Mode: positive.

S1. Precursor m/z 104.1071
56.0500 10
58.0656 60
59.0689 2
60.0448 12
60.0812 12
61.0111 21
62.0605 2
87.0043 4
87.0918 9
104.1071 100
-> [M]+ of C5H14NO, probably Choline, C[N+](C)(C)CCO. Confidence 0.89. Observed at 0.3 min.
Assigned peaks: m/z 56.0500 C3H6N+ loss of C2H8O; m/z 58.0656 C3H8N+ dimethyliminium; m/z 60.0448 C2H6NO+ loss of C3H8; m/z 60.0812 C3H10N+ protonated trimethylamine; m/z 62.0605 C2H8NO+ loss of C3H6; m/z 104.1071 precursor
Structure candidates for C5H14NO [M]+, most likely first: 89% Choline, C[N+](C)(C)CCO; 11% something else

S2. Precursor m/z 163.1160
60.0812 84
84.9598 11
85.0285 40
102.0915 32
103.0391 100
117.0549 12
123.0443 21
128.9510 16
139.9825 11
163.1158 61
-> The ion is C7H16NO3+. What was isolated is the M+1 isotope of that ion. Confidence 0.98. Observed at 0.4 min.

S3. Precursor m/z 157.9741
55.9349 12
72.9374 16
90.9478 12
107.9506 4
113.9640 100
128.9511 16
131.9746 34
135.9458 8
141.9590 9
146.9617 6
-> Likely inorganic or metal-containing ion. Confidence 0.80. Observed at 9.8 min.

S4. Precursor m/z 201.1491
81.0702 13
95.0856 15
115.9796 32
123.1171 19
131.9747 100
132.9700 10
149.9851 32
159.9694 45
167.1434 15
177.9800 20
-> By mass alone: 167.1434 C11H19O+, 123.1171 C9H15+, 95.0856 C7H11+, 81.0702 C6H9+. Observed at 3.8 min.

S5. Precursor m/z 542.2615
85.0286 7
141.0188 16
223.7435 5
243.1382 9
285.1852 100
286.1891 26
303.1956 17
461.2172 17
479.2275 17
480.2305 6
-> Tentative composition C26H40NO11+. Confidence 0.60. Observed at 3.6 min.
Assigned peaks: m/z 85.0286 C4H5O2+; m/z 141.0188 C6H5O4+; m/z 243.1382 C16H19O2+; m/z 285.1852 C19H25O2+; m/z 303.1956 C19H27O3+; m/z 461.2172 C25H33O8+ loss of CH7NO3; m/z 479.2275 C25H35O9+ loss of CH5NO2

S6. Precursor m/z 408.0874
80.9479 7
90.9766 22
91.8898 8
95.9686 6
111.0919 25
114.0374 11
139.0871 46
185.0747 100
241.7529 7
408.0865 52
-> Tentative formulas, best first: C17H18N3O7S+ (62% of fragment height). By mass alone: 139.0871 C7H11N2O+, 111.0919 C6H11N2+. Observed at 5.3 min.

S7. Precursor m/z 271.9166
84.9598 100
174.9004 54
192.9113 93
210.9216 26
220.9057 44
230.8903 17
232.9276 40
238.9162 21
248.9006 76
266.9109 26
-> Likely inorganic or metal-containing ion. Confidence 0.80. Observed at 0.2 min.
